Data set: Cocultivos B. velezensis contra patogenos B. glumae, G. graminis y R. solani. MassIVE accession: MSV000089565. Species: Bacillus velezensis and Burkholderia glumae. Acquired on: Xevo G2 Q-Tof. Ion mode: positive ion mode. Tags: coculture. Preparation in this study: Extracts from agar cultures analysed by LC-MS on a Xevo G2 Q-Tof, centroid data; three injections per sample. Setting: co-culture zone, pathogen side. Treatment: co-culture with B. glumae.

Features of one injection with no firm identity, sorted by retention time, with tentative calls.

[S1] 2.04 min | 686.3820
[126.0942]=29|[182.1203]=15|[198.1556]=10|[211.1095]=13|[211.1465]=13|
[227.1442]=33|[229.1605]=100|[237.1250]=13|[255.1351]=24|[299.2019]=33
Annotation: Not annotated.

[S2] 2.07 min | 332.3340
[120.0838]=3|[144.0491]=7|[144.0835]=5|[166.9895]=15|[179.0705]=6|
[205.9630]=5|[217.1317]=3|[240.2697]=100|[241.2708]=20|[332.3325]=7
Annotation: Tentatively Benzyl-dimethyl-tetradecylammonium, CCCCCCCCCCCCCC[N+](C)(C)Cc1ccccc1 or a related isomer (C23H42N, [M]+).
Chance of each structure for C23H42N [M]+: Benzyl-dimethyl-tetradecylammonium, CCCCCCCCCCCCCC[N+](C)(C)Cc1ccccc1, p=0.58; benzyl-dodecyl-diethylazanium, CCCCCCCCCCCC[N+](CC)(CC)Cc1ccccc1, p=0.03; other, p=0.39
Annotated peaks: 240.2697 C16H34N+ loss of C7H8; 332.3325 C23H42N+ (precursor)

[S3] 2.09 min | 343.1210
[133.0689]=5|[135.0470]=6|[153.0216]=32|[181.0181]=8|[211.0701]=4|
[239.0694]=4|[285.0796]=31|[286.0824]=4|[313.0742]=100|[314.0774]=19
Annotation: Tentatively 6-Demethoxytangeretin, COc1ccc(-c2cc(=O)c3c(OC)cc(OC)c(OC)c3o2)cc1 or a related isomer (C19H18O6, [M+H]+). A better scan would help confirm this.
Chance of each structure for C19H18O6 [M+H]+: 6-Demethoxytangeretin, COc1ccc(-c2cc(=O)c3c(OC)cc(OC)c(OC)c3o2)cc1, p=0.39; Scutellarein tetramethyl ether, COc1ccc(-c2cc(=O)c3c(OC)c(OC)c(OC)cc3o2)cc1, p=0.04; other, p=0.57
Annotated peaks: 313.0742 C17H13O6+ loss of C2H6

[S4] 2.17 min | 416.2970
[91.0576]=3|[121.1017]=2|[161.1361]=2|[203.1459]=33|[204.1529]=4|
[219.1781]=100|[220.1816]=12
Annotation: Ion formula probably C29H38NO+. Some main peaks are unassigned, so the spectrum may be mixed.

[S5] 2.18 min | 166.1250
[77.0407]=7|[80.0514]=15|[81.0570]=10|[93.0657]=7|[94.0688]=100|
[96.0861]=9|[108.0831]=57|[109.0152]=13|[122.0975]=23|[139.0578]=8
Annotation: Ion formula probably C10H16NO+. Some main peaks are unassigned, so the spectrum may be mixed.

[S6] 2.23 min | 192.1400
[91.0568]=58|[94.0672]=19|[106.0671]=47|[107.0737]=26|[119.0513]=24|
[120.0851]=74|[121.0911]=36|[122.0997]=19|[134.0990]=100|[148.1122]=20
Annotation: Likely formula C12H17NO ([M+H]+, ion C12H18NO+). Some main peaks are unassigned, so the spectrum may be mixed.

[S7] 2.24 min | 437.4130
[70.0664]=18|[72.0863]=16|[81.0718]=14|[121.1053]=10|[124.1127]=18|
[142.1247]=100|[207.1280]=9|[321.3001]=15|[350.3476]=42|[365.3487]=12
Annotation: Ion formula probably C27H53N2O2+. Some main peaks are unassigned, so the spectrum may be mixed.

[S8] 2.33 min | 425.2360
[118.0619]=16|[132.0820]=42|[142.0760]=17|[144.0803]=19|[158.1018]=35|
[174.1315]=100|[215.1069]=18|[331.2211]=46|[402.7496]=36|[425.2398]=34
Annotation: Ion formula probably C26H33O5+. A better scan would help confirm this. Some main peaks are unassigned, so the spectrum may be mixed.

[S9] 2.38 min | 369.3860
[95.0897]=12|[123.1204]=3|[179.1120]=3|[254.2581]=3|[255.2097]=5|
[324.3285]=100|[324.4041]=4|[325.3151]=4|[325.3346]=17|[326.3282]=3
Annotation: Likely Stearamidopropyl dimethylamine, CCCCCCCCCCCCCCCCCC(=O)NCCCN(C)C or a close isomer (C23H48N2O, [M+H]+). A better scan would help confirm this.
Chance of each structure for C23H48N2O [M+H]+: Stearamidopropyl dimethylamine, CCCCCCCCCCCCCCCCCC(=O)NCCCN(C)C, p=0.75; other, p=0.25
Annotated peaks: 324.3285 C21H42NO+ loss of C2H7N

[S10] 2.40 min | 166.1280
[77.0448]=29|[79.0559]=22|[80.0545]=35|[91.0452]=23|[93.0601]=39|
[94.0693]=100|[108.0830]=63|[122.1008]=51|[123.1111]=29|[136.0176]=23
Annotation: No confident match or formula.

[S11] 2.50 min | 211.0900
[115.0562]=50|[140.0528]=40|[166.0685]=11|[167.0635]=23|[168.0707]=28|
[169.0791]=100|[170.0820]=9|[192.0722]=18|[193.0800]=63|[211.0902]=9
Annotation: Losses from the precursor: H2O to 193.0800, C2H2O to 169.0791, CH3NO to 166.0685.

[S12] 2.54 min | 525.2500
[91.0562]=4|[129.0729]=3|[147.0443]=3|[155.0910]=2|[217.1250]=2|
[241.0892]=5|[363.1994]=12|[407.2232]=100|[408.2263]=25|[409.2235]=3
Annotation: Ion formula probably C28H38NaO8+.
Chance of each structure for C28H38O8 [M+Na]+: 7-O-succinyl macrolactin A, CC1CCCC=CC=CC(O)CC(O)CC=CC=CC(OC(=O)CCC(=O)O)CC=CC=CC(=O)O1, p=0.12; other, p=0.88
Annotated peaks: 363.1994 C24H27O3+

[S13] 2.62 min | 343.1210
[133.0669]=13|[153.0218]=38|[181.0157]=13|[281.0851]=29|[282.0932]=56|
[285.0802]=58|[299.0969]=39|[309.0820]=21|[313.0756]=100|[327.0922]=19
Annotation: Ion formula C19H19O6+; adduct and structure open. A better scan would help confirm this. Some main peaks are unassigned, so the spectrum may be mixed.

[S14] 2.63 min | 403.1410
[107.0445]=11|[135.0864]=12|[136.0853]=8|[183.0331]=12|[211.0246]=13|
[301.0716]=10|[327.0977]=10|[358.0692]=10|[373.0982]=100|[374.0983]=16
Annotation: Ion formula C21H23O8+; adduct and structure open. Some main peaks are unassigned, so the spectrum may be mixed.

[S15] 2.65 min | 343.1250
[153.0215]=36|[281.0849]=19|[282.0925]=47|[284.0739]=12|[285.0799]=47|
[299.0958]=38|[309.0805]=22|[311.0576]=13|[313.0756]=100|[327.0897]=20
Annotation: Reads as metal adduct ion.

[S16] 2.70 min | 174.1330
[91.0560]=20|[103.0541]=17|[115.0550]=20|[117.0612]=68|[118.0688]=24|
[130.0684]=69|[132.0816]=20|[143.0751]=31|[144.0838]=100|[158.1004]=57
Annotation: Losses from the precursor: C4H8 to 118.0688.

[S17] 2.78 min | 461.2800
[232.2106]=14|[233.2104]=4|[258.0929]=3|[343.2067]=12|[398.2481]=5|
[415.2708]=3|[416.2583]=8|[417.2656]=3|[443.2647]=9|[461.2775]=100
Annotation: Losses from the precursor: CH3NO to 416.2583.

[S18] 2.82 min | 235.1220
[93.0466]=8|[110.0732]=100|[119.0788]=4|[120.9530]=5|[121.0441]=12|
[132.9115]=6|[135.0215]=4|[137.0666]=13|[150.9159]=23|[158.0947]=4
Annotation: Likely Cyclo(his-pro), O=C1C(Cc2cnc[nH]2)N=C(O)C2CCCN12 (C11H14N4O2, [M+H]+). A better scan would help confirm this.
Chance of each structure for C11H14N4O2 [M+H]+: Cyclo(his-pro), O=C1C(Cc2cnc[nH]2)N=C(O)C2CCCN12, p=0.75; other, p=0.25

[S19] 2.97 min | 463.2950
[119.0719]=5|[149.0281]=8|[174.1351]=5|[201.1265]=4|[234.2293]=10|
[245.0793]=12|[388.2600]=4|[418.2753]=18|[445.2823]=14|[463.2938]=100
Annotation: Losses from the precursor: H2O to 445.2823.

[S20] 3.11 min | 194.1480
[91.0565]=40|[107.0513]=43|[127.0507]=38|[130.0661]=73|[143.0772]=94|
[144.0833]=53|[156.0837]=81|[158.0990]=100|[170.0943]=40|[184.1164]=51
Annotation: Not annotated.

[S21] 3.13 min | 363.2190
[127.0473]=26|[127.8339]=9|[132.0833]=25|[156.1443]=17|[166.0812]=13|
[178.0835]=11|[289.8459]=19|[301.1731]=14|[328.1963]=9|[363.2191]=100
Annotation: Ion formula C21H31O5+; adduct and structure open. A better scan would help confirm this. Some main peaks are unassigned, so the spectrum may be mixed.

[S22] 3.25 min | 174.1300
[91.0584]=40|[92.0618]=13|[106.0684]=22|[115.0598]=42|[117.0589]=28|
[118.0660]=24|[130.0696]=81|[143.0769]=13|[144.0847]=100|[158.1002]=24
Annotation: Losses from the precursor: C4H8 to 118.0660. Low-mass fragments fit 118.0660 C8H8N+.

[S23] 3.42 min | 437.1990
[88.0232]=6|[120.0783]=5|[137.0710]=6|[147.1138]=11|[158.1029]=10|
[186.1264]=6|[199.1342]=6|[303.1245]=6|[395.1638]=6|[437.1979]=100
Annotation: Low-mass fragments fit 147.1138 C6H15N2O2+.

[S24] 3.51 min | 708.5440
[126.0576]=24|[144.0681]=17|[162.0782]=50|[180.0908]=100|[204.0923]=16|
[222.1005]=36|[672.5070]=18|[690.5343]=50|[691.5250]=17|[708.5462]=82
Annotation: Ion formula probably C41H74NO8+. A better scan would help confirm this. Some main peaks are unassigned, so the spectrum may be mixed.

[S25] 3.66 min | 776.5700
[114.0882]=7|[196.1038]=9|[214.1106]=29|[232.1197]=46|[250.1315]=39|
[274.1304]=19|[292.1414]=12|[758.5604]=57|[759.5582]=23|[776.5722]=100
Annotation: Losses from the precursor: H2O to 758.5604.

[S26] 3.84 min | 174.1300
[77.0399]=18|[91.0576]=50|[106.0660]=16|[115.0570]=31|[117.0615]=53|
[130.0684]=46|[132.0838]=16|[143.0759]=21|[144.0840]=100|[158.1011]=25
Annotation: Ion formula probably C12H16N+. A better scan would help confirm this. Some main peaks are unassigned, so the spectrum may be mixed.

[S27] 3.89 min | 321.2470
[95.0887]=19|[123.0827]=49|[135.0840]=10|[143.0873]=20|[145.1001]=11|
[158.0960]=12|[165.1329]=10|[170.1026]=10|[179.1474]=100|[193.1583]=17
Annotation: Not annotated.

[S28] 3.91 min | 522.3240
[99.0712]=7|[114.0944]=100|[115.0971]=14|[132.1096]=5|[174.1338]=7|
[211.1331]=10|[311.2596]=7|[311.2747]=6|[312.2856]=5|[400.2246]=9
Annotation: Ion formula probably C25H49NO8P+. Some main peaks are unassigned, so the spectrum may be mixed.

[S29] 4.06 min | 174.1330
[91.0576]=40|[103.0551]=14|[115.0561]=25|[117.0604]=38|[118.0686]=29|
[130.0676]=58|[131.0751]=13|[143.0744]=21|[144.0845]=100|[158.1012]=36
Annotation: Not annotated.

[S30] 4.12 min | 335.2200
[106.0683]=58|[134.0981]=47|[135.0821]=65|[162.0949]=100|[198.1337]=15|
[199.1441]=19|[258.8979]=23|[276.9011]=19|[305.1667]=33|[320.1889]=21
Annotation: Low-mass fragments fit 135.0821 C9H11O+, 134.0981 C9H12N+.

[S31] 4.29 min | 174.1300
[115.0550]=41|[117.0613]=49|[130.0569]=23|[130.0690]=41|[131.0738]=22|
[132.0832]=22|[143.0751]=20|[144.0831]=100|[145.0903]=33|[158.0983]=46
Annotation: Losses from the precursor: C3H6 to 132.0832, C3H9N to 115.0550. Low-mass fragments fit 158.0983 C11H12N+, 115.0550 C9H7+.

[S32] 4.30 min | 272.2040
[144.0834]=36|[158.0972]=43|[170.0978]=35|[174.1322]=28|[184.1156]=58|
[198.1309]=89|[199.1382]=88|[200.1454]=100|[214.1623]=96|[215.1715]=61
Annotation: Low-mass fragments fit 170.0978 C12H12N+.

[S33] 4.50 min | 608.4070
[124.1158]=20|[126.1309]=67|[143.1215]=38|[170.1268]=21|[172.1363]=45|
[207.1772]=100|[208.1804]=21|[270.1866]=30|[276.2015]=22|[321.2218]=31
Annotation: No confident match or formula.

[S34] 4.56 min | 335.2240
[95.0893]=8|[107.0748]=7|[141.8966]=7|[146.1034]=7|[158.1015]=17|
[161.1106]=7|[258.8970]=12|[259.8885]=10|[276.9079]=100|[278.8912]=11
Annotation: Ion formula probably C20H31O4+. Some main peaks are unassigned, so the spectrum may be mixed.
